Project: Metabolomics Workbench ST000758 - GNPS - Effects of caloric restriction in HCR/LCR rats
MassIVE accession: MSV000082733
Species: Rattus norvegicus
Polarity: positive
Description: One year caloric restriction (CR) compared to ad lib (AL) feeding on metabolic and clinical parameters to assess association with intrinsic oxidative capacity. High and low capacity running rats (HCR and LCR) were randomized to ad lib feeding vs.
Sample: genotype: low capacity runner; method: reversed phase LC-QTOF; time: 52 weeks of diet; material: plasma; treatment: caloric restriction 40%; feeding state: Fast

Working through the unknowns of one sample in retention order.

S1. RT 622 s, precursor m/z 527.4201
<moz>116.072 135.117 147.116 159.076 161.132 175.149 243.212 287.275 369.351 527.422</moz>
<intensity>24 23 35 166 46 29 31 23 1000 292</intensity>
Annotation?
Ion formula probably C33H55N2O3+.
Fragment ions: 159.076: C6H11N2O3+ | 161.132: C12H17+ | 369.351: C27H45+ | 527.422: precursor

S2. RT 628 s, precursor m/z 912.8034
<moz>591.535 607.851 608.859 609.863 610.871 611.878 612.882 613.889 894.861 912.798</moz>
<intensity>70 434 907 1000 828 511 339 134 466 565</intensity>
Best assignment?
Ion formula probably C58H106NO6+. Some main peaks are unassigned, so the spectrum may be mixed.

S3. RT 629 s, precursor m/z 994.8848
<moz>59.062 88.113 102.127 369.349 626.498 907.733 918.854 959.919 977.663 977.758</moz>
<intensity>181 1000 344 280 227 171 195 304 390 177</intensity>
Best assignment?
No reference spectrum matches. Formula: undetermined. Small ions: 102.127 C6H16N+, 88.113 C5H14N+.

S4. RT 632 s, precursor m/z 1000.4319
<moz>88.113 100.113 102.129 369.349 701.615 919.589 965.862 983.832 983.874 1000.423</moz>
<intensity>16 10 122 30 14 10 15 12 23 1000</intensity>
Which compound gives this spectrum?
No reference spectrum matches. Formula: undetermined. Small ions: 102.129 C6H16N+, 88.113 C5H14N+.

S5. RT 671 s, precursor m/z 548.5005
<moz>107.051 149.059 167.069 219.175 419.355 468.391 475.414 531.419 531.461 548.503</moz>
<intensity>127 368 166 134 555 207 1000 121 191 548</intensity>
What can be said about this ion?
Ion formula probably C35H66NO3+. This scan alone may not settle the call.
Chance of each structure for C35H62O3 [M+NH4]+: Irganox 1076, CCCCCCCCCCCCCCCCCCOC(=O)CCc1cc(C(C)(C)C)c(O)c(C(C)(C)C)c1: 0.37 | none of these: 0.63
Fragment ions: 149.059: C9H9O2+ | 219.175: C15H23O+ | 419.355: C27H47O3+ | 475.414: C31H55O3+ | 548.503: precursor

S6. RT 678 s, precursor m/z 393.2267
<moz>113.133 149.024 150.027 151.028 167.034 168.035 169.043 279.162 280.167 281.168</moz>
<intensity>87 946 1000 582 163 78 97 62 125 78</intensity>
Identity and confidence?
Ion formula probably C22H33O6+. This spectrum alone may not be enough to confirm it.

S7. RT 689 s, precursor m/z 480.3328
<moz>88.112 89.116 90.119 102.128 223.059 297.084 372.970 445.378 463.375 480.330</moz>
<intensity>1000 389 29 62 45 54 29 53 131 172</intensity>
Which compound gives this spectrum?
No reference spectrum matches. Formula: undetermined. Small ions: 102.128 C6H16N+, 88.112 C5H14N+.

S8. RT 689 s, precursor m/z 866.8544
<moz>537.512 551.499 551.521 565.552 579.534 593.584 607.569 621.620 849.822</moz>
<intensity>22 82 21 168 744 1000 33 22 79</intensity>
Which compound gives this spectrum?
Ion formula probably C55H112NO5+. This scan alone may not settle the call.

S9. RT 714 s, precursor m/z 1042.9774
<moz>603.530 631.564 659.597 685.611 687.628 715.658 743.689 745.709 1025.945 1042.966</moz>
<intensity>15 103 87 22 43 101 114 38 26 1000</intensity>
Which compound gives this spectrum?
Ion formula probably C67H128NO6+.
Fragment ions: 631.564: C41H75O4+ | 659.597: C43H79O4+ | 685.611: C45H81O4+ | 687.628: C45H83O4+ | 715.658: C47H87O4+ | 743.689: C49H91O4+ | 745.709: C49H93O4+ | 1025.945: C67H125O6+ | 1042.966: precursor

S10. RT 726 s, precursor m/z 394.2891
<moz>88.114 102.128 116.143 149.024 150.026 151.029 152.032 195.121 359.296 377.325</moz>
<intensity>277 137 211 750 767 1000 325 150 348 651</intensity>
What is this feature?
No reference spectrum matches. Formula: undetermined. Small ions: 116.143 C7H18N+, 102.128 C6H16N+.

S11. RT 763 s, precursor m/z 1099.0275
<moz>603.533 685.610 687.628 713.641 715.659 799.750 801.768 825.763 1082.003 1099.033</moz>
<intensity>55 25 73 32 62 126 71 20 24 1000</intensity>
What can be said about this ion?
Ion C71H136NO6+, likely [M+NH4]+ of C71H132O6; structure open. Likely class: Glycerolipids.
Fragment ions: 685.610: C45H81O4+ | 687.628: C45H83O4+ | 713.641: C47H85O4+ | 715.659: C47H87O4+ | 799.750: C53H99O4+ | 801.768: C53H101O4+ | 825.763: C54H99NO4+• | 1099.033: precursor

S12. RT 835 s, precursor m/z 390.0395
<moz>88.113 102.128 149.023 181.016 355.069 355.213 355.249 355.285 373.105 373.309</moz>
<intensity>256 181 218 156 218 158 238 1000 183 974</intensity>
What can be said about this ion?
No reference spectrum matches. Formula: undetermined. Small ions: 102.128 C6H16N+, 88.113 C5H14N+.

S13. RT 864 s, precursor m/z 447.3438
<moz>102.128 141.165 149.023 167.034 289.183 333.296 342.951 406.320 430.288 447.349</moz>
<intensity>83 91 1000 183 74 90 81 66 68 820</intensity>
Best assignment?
Ion formula probably C28H47O4+. This scan alone may not settle the call.
Fragment ions: 141.165: C10H21+ | 149.023: C8H5O3+ | 167.034: C8H7O4+ | 447.349: precursor

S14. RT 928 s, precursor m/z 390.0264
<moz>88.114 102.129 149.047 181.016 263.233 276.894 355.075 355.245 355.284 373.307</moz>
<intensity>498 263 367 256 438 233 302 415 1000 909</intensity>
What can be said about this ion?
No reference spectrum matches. Formula: undetermined. Small ions: 102.129 C6H16N+.

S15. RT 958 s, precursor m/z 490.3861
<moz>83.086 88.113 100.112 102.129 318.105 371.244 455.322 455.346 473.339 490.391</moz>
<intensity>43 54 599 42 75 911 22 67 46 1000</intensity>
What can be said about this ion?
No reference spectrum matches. Tentative formulas, best first: C30H52NO4+ 0.09. Small ions: 100.112 C6H14N+, 88.113 C5H14N+.

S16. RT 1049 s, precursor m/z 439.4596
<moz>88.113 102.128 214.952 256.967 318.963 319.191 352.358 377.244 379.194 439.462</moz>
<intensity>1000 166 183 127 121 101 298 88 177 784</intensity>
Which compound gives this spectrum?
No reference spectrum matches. Formula: undetermined. Small ions: 102.128 C6H16N+, 88.113 C5H14N+.
